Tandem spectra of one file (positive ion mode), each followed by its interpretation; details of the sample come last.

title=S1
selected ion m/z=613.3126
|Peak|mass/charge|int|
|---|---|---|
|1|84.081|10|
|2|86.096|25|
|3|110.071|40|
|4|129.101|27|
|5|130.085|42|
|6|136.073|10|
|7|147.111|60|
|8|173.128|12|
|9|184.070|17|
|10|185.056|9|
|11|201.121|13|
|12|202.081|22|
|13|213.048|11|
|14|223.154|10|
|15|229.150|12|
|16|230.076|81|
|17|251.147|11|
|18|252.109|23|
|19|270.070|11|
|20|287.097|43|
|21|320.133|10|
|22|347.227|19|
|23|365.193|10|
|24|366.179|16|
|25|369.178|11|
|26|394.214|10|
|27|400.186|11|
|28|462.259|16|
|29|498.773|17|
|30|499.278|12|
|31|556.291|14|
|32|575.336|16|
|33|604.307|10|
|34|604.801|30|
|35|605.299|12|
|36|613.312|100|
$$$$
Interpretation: Ion formula probably C25H46N6NaO10+. This ion alone may not settle the call. Elutes at 176 s.
Annotated peaks: 613.312 = C25H46N6NaO10+ (precursor); 499.278 = C20H40N6NaO7+; 229.150 = C9H22N2NaO3+; 201.121 = C9H17N2O3+; 184.070 = C7H10N3O3+; 147.111 = C6H15N2O2+; 130.085 = C6H12NO2+; 129.101 = C6H13N2O+; 110.071 = C5H8N3+; 86.096 = C5H12N+; 84.081 = C5H10N+

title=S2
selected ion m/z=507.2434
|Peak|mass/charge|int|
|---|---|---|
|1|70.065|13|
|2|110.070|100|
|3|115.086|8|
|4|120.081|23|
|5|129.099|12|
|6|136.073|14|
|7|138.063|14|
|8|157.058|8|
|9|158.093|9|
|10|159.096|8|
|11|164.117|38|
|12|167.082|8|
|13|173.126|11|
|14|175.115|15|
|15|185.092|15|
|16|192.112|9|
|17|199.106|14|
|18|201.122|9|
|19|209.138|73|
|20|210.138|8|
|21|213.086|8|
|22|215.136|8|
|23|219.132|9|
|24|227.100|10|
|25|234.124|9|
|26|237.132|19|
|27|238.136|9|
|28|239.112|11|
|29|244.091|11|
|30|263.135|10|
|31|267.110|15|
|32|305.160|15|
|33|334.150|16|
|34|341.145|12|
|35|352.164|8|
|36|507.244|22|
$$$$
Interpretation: Small ions: 115.086 C5H11N2O+, 70.065 C4H8N+. No formula scored well. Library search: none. Elutes at 155 s.

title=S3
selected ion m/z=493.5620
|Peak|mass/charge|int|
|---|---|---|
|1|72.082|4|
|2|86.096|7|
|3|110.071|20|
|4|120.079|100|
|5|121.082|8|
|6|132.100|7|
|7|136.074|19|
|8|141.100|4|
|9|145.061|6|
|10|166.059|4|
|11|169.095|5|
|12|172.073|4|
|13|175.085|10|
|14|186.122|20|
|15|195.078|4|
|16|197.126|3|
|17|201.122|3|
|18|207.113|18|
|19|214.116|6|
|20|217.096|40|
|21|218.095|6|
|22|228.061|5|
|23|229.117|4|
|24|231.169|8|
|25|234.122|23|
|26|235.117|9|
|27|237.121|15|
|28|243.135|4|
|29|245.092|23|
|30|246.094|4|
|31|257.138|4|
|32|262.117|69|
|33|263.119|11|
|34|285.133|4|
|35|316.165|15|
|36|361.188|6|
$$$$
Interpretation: Small ions: 86.096 C5H12N+. No formula scored well. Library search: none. Elutes at 207 s.

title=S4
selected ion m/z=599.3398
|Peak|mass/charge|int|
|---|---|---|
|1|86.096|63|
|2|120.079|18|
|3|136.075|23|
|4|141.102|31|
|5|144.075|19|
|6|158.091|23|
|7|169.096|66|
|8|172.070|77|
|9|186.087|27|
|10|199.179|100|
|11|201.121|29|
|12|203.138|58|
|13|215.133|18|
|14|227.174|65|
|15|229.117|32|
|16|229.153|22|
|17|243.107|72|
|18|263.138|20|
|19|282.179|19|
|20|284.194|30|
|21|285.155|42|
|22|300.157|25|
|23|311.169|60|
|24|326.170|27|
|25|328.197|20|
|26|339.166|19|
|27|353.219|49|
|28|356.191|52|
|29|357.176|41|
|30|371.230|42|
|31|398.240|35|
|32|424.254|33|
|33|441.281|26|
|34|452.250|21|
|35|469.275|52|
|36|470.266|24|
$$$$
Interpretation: Ion C27H47N6O9+, likely [M+H]+ of C27H46N6O9; structure open. Class: Polypeptides. This scan alone may not settle the call. Elutes at 201 s.
Annotated peaks: 371.230 = C22H31N2O3+; 357.176 = C15H25N4O6+; 353.219 = C19H31NO5+•; 300.157 = C18H22NO3+; 285.155 = C12H21N4O4+; 284.194 = C14H26N3O3+; 282.179 = C14H24N3O3+; 263.138 = C14H19N2O3+; 229.153 = C11H21N2O3+; 227.174 = C12H23N2O2+; 203.138 = C9H19N2O3+; 201.121 = C9H17N2O3+; 199.179 = C11H23N2O+; 186.087 = C7H12N3O3+; 172.070 = C6H10N3O3+; 169.096 = C8H13N2O2+; 158.091 = C6H12N3O2+; 144.075 = C5H10N3O2+; 141.102 = C7H13N2O+; 136.075 = C8H10NO+; 86.096 = C5H12N+

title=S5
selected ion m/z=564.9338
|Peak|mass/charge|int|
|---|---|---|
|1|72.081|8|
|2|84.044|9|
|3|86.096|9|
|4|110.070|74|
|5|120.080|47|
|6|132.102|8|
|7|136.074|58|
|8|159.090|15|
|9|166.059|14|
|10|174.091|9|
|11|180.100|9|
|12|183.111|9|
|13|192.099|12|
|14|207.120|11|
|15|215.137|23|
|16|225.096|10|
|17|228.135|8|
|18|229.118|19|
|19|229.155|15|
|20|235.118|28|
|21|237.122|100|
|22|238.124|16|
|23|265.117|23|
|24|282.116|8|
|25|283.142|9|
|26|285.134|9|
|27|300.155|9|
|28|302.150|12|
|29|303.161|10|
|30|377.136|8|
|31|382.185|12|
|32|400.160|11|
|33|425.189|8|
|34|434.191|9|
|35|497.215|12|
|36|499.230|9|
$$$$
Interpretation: Small ions: 159.090 C10H11N2+, 86.096 C5H12N+, 84.044 C4H6NO+, 72.081 C4H10N+. No formula scored well. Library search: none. Elutes at 209 s.

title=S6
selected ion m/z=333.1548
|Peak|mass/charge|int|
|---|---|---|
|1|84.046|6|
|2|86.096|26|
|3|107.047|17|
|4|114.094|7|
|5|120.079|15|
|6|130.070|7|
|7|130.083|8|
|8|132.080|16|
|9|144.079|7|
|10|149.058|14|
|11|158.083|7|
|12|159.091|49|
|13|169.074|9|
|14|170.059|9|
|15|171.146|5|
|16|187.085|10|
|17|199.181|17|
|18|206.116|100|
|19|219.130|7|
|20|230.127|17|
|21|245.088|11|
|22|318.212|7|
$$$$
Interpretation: [M+H]+ of C16H20N4O4; probably CC(N)C(=O)NC(Cc1c[nH]c2ccccc12)C(=O)NCC(=O)O or a near isomer. This scan alone may not settle the call. Elutes at 90 s.
Annotated peaks: 230.127 = C13H16N3O+; 206.116 = C12H16NO2+; 187.085 = C11H11N2O+; 170.059 = C11H8NO+; 169.074 = C11H9N2+; 159.091 = C10H11N2+; 149.058 = C9H9O2+; 144.079 = C10H10N+; 132.080 = C9H10N+; 107.047 = C7H7O+; 86.096 = C5H12N+
Ranked candidates for C16H20N4O4 [M+H]+: CC(N)C(=O)NC(Cc1c[nH]c2ccccc12)C(=O)NCC(=O)O, p=73%; something else, p=27%

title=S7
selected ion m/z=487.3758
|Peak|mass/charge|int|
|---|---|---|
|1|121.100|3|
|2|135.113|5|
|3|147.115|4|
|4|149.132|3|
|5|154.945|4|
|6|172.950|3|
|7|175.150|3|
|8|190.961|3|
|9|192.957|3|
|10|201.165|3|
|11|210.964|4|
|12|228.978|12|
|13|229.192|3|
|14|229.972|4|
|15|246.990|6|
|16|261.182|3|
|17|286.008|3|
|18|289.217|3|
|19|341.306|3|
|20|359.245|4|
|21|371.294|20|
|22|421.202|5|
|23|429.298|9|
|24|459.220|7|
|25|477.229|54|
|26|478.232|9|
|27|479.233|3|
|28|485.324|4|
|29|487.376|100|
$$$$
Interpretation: Small ions: 149.132 C11H17+, 147.115 C11H15+. No formula scored well. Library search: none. Elutes at 418 s.

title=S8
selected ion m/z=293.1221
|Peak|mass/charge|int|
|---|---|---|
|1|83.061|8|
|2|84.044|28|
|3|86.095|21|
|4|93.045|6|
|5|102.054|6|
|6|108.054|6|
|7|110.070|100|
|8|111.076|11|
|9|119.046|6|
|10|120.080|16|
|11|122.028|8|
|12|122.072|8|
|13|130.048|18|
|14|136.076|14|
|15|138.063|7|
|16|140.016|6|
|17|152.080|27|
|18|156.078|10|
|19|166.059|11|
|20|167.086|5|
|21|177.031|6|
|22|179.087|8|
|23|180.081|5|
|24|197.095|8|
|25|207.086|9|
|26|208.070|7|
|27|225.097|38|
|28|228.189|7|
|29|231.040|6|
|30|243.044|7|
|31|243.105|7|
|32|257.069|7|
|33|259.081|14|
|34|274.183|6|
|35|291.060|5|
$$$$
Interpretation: Small ions: 136.076 C8H10NO+, 130.048 C5H8NO3+, 102.054 C4H8NO2+, 86.095 C5H12N+, 84.044 C4H6NO+. Possible markers: 86.095 (leucine or isoleucine immonium), 84.044 (glutamate or glutamine fragment). No formula scored well. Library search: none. Elutes at 73 s.

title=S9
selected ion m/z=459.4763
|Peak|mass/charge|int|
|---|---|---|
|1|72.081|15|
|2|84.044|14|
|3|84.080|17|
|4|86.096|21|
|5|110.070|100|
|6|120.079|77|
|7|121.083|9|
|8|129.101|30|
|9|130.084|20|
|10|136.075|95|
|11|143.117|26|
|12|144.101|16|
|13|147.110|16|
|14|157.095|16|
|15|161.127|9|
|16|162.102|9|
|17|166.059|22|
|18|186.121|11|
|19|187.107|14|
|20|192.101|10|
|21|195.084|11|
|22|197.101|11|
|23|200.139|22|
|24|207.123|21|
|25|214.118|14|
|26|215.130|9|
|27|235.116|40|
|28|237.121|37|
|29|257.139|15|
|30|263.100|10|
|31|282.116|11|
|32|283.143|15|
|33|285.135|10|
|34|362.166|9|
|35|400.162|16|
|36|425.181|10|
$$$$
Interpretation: Small ions: 86.096 C5H12N+, 84.080 C5H10N+, 84.044 C4H6NO+, 72.081 C4H10N+. Possible markers: 86.096 (leucine or isoleucine immonium), 84.080 (lysine or pipecolate immonium). No formula scored well. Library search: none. Elutes at 202 s.

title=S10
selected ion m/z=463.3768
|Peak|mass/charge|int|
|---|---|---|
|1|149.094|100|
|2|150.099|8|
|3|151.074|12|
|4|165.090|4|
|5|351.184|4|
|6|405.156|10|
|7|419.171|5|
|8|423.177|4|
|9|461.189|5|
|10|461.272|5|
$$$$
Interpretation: Ranked ion formulas (unconfirmed): C29H51O4+, score 0.45. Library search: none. Elutes at 376 s.

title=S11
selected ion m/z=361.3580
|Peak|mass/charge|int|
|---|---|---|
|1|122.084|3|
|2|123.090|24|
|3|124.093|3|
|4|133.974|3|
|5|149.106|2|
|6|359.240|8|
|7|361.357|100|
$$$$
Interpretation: Ion C24H45N2+, likely [M]+ of C24H45N2; structure open. Elutes at 664 s.
Annotated peaks: 361.357 = C24H45N2+ (precursor); 149.106 = C9H13N2+; 123.090 = C7H11N2+; 122.084 = C7H10N2+•
Ranked candidates for C24H45N2 [M]+: CCCCCCCCCCCCCCCCC[n+]1ccc(N(C)C)cc1 (in silico), p=20%; something else, p=80%

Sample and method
Source: Mus musculus
Instrument: impact
Study design: Untargeted LC-MS/MS metabolomics of a large set of mouse-derived samples arranged in 96-well plates, with solvent blanks, 50% methanol controls and standard mix QCs.
Run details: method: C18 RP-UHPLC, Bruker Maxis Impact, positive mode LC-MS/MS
